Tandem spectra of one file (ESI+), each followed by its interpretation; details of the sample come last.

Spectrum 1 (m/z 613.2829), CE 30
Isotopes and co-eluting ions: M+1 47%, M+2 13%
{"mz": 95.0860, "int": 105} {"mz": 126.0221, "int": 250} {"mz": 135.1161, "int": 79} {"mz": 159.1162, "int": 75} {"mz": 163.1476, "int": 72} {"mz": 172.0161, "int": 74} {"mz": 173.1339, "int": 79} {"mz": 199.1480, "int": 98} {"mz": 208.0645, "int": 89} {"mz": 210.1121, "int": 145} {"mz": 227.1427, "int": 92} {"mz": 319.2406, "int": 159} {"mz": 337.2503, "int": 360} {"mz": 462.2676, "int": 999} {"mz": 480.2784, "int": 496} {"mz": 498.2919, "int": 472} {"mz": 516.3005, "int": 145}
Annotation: Composition C26H49N2O10S2+; not identified further. Eluted at 13.7 min.

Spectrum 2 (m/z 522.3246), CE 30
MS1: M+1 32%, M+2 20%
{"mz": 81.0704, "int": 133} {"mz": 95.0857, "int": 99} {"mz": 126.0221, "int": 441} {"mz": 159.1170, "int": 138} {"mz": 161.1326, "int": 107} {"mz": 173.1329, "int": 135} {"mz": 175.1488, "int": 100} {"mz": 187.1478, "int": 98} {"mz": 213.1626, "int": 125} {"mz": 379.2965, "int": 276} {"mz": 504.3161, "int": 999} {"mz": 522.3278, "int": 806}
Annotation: Ion formula probably C29H48NO5S+. This spectrum alone may not be enough to confirm it. Eluted at 13.8 min.
Peak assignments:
- 81.0704: C6H9+
- 95.0857: C7H11+
- 126.0221: C2H8NO3S+
- 159.1170: C12H15+
- 161.1326: C12H17+
- 173.1329: C13H17+
- 175.1488: C13H19+
- 187.1478: C14H19+
- 504.3161: C29H46NO4S+ loss of H2O
- 522.3278: C29H48NO5S+ precursor

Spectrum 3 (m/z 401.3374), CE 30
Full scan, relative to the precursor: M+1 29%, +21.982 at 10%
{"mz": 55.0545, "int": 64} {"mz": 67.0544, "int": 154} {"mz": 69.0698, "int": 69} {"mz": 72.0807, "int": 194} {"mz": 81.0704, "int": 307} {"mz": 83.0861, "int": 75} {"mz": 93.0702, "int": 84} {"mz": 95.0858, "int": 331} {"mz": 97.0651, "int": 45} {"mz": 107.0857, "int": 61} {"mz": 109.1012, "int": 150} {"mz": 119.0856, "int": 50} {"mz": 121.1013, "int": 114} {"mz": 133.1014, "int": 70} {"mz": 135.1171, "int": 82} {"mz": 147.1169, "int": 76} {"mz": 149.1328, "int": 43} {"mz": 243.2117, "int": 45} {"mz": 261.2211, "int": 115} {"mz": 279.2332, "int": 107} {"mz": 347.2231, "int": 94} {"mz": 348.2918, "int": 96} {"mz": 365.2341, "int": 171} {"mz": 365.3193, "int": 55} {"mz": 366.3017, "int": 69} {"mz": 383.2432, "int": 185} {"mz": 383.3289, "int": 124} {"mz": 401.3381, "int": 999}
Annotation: Likely formula C22H44N2O4 ([M+H]+, ion C22H45N2O4+). Eluted at 13.8 min.
Peak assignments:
- 55.0545: C4H7+
- 67.0544: C5H7+
- 69.0698: C5H9+
- 72.0807: C4H10N+
- 81.0704: C6H9+
- 83.0861: C6H11+
- 93.0702: C7H9+
- 95.0858: C7H11+
- 97.0651: C6H9O+
- 107.0857: C8H11+
- 109.1012: C8H13+
- 119.0856: C9H11+
- 121.1013: C9H13+
- 133.1014: C10H13+
- 135.1171: C10H15+
- 147.1169: C11H15+
- 149.1328: C11H17+
- 366.3017: C22H40NO3+ loss of H2O + NH3
- 401.3381: C22H45N2O4+ precursor

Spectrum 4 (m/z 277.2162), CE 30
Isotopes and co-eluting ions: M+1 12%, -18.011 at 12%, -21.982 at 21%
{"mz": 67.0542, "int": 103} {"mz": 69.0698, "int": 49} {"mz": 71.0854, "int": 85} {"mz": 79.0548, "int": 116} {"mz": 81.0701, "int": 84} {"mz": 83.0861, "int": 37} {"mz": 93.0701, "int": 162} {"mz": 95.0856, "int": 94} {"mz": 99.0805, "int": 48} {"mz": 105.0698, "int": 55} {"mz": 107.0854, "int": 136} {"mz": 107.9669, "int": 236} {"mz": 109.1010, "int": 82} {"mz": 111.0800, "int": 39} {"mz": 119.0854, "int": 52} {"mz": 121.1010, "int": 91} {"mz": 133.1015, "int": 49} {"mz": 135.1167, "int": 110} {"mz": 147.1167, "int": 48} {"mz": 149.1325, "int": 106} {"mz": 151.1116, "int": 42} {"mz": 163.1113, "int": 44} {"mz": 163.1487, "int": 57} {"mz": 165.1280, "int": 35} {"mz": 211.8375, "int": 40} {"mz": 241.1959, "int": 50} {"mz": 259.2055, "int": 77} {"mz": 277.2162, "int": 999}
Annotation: Composition C18H29O2+; not identified further. Eluted at 13.9 min.
Peak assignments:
- 67.0542: C5H7+
- 69.0698: C5H9+
- 71.0854: C5H11+
- 79.0548: C6H7+ loss of C12H22O2
- 81.0701: C6H9+ loss of C12H20O2
- 83.0861: C6H11+ loss of C12H18O2
- 93.0701: C7H9+ loss of C11H20O2
- 95.0856: C7H11+ loss of C11H18O2
- 99.0805: C6H11O+ loss of C12H18O
- 105.0698: C8H9+ loss of C10H20O2
- 107.0854: C8H11+ loss of C10H18O2
- 109.1010: C8H13+ loss of C10H16O2
- 111.0800: C7H11O+ loss of C11H18O
- 119.0854: C9H11+ loss of C9H18O2
- 121.1010: C9H13+ loss of C9H16O2
- 133.1015: C10H13+ loss of C8H16O2
- 135.1167: C10H15+ loss of C8H14O2
- 147.1167: C11H15+ loss of C7H14O2
- 149.1325: C11H17+ loss of C7H12O2
- 151.1116: C10H15O+ loss of C8H14O
- 163.1113: C11H15O+ loss of C7H14O
- 163.1487: C12H19+ loss of C6H10O2
- 165.1280: C11H17O+ loss of C7H12O
- 241.1959: C18H25+ loss of 2 H2O
- 259.2055: C18H27O+ loss of H2O
- 277.2162: C18H29O2+ precursor

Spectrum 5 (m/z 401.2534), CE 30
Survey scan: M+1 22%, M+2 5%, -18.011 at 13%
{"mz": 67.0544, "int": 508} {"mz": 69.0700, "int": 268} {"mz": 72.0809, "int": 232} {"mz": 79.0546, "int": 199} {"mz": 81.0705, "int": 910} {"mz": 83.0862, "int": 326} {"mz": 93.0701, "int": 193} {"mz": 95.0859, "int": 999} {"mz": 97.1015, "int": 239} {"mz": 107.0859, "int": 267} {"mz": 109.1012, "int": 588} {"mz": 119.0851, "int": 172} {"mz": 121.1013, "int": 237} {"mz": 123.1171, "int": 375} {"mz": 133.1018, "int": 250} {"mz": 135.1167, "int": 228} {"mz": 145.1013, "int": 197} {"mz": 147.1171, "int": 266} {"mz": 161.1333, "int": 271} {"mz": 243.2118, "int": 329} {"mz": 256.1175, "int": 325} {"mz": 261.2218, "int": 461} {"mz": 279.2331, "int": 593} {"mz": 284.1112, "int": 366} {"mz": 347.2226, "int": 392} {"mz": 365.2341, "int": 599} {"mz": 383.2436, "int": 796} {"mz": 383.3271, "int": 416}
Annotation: Likely formula C21H36O7 ([M+H]+, ion C21H37O7+). Eluted at 13.9 min.
Peak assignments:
- 67.0544: C5H7+
- 69.0700: C5H9+
- 79.0546: C6H7+
- 81.0705: C6H9+
- 83.0862: C6H11+
- 93.0701: C7H9+
- 95.0859: C7H11+
- 97.1015: C7H13+
- 107.0859: C8H11+
- 109.1012: C8H13+
- 119.0851: C9H11+
- 121.1013: C9H13+
- 123.1171: C9H15+
- 133.1018: C10H13+
- 135.1167: C10H15+
- 145.1013: C11H13+
- 147.1171: C11H15+
- 161.1333: C12H17+
- 243.2118: C18H27+ loss of C3H10O7
- 261.2218: C18H29O+ loss of C3H8O6
- 279.2331: C18H31O2+ loss of C3H6O5
- 347.2226: C21H31O4+ loss of 3 H2O
- 383.2436: C21H35O6+ loss of H2O

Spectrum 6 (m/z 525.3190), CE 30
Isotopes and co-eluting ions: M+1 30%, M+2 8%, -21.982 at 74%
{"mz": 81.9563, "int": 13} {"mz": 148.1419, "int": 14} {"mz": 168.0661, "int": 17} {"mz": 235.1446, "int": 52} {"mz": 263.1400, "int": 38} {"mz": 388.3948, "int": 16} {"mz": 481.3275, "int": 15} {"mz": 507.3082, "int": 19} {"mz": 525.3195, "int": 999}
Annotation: Ion formula probably C30H46NaO6+. A better scan would help confirm this. Eluted at 13.9 min.

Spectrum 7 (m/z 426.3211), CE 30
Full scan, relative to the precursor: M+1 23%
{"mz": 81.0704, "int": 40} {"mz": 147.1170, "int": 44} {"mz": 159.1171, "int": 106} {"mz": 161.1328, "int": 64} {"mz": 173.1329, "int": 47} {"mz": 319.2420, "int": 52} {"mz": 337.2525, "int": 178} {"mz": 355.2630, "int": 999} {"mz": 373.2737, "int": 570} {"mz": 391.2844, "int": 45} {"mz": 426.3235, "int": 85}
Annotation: Likely Muricholic acid, CC(CCC(=O)O)C1CCC2C3C(O)C(O)C4CC(O)CCC4(C)C3CCC12C (C24H40O5, [M+NH4]+). Eluted at 13.9 min.
Possible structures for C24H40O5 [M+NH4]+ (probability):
- Muricholic acid, CC(CCC(=O)O)C1CCC2C3C(O)C(O)C4CC(O)CCC4(C)C3CCC12C, p=0.72
- CC(CCC(=O)O)C1CCC2C3C(O)CC4CC(O)CCC4(C)C3C(O)CC12C, p=0.05
- something else, p=0.23
Peak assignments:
- 81.0704: C6H9+
- 147.1170: C11H15+
- 159.1171: C12H15+
- 161.1328: C12H17+
- 173.1329: C13H17+
- 337.2525: C24H33O+ loss of H11NO4
- 355.2630: C24H35O2+ loss of H9NO3
- 373.2737: C24H37O3+ loss of 2 H2O + NH3
- 391.2844: C24H39O4+ loss of H2O + NH3
- 426.3235: C24H44NO5+ precursor

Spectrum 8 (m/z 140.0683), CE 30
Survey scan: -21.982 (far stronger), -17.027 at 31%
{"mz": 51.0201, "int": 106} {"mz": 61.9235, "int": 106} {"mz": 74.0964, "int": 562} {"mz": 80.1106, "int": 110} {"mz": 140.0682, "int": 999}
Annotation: Ion formula probably C5H11NNaO2+. Eluted at 14.0 min.

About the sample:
Instrument: Thermo Q Exactive Orbitrap
Run type: pooled QC
Sample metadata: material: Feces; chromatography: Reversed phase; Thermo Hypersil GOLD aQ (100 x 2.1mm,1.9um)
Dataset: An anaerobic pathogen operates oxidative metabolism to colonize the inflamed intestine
